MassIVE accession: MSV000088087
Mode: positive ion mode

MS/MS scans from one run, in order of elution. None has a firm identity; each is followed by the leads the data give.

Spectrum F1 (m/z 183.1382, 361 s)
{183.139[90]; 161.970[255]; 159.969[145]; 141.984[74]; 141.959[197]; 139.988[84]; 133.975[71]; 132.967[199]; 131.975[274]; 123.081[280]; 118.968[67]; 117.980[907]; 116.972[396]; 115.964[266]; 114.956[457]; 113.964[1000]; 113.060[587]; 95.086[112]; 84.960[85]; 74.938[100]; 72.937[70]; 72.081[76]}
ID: Ion formula probably C11H19O2+. Much of the strong signal is not assigned to this ion.

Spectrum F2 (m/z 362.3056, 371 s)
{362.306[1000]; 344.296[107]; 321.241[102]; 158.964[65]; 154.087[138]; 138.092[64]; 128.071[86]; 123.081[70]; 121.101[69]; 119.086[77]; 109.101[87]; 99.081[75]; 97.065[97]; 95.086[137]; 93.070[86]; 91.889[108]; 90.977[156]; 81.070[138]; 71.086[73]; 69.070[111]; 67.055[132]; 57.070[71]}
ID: Composition C23H40NO2+; not identified further. (p = 0.91).
Annotated peaks: 362.306 C23H40NO2+ precursor | 344.296 C23H38NO+ (H2O lost) | 154.087 C8H12NO2+ | 138.092 C8H12NO+ | 128.071 C6H10NO2+ | 123.081 C8H11O+ | 121.101 C9H13+ | 119.086 C9H11+ | 109.101 C8H13+ | 99.081 C6H11O+ | 97.065 C6H9O+ | 95.086 C7H11+ | 93.070 C7H9+ | 81.070 C6H9+ | 71.086 C5H11+ | 69.070 C5H9+ | 67.055 C5H7+ | 57.070 C4H9+

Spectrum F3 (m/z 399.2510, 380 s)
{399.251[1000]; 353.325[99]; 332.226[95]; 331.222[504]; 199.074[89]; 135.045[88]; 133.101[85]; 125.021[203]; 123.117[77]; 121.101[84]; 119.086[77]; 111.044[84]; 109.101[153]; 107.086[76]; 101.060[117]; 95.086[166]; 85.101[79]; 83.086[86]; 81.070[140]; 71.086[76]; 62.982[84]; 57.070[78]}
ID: Fragments with one fitting formula: 133.101 C10H13+, 123.117 C9H15+, 121.101 C9H13+, 119.086 C9H11+, 111.044 C6H7O2+, 109.101 C8H13+, 107.086 C8H11+, 101.060 C5H9O2+, 95.086 C7H11+, 85.101 C6H13+, 83.086 C6H11+, 81.070 C6H9+, 71.086 C5H11+, 57.070 C4H9+.

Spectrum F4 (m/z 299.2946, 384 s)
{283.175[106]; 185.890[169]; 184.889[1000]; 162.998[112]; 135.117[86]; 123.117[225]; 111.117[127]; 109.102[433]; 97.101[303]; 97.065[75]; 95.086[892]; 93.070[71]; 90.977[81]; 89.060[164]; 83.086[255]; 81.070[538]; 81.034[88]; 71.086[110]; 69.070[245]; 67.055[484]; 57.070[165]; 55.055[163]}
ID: C19H39O2+; most likely C19H38O2 as [M+H]+. No structure assigned. (p = 0.81).
Annotated peaks: 135.117 C10H15+ | 123.117 C9H15+ | 111.117 C8H15+ | 109.102 C8H13+ | 97.101 C7H13+ | 97.065 C6H9O+ | 95.086 C7H11+ | 93.070 C7H9+ | 83.086 C6H11+ | 81.070 C6H9+ | 71.086 C5H11+ | 69.070 C5H9+ | 67.055 C5H7+ | 57.070 C4H9+ | 55.055 C4H7+
Structure candidates for C19H38O2 [M+H]+, most likely first: nonadec-10-ene-1,2-diol, CCCCCCCCC=CCCCCCCCC(O)CO: 7% | 10-hydroxynonadecan-2-one, CCCCCCCCCC(O)CCCCCCCC(C)=O: 5% | other: 88%

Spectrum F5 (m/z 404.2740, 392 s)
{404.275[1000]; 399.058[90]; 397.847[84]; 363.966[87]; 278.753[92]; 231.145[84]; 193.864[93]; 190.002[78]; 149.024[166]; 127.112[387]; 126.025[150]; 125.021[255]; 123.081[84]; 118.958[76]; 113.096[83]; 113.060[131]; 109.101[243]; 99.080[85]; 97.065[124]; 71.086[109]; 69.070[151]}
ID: Fragments with one fitting formula: 127.112 C8H15O+, 123.081 C8H11O+, 113.096 C7H13O+, 113.060 C6H9O2+, 109.101 C8H13+, 99.080 C6H11O+, 97.065 C6H9O+, 71.086 C5H11+, 69.070 C5H9+.

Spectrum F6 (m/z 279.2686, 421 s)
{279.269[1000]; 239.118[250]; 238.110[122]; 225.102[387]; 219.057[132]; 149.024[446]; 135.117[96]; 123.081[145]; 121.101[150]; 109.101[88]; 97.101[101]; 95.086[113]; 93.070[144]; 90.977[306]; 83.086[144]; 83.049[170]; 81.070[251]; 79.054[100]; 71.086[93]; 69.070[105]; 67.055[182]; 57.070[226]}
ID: Ion formula probably C19H35O+. Another ion of the same compound would help confirm this. (p = 0.82).
Annotated peaks: 279.269 C19H35O+ precursor | 135.117 C10H15+ | 123.081 C8H11O+ | 121.101 C9H13+ | 109.101 C8H13+ | 97.101 C7H13+ | 95.086 C7H11+ | 93.070 C7H9+ | 83.086 C6H11+ | 83.049 C5H7O+ | 81.070 C6H9+ | 79.054 C6H7+ | 71.086 C5H11+ | 69.070 C5H9+ | 67.055 C5H7+ | 57.070 C4H9+
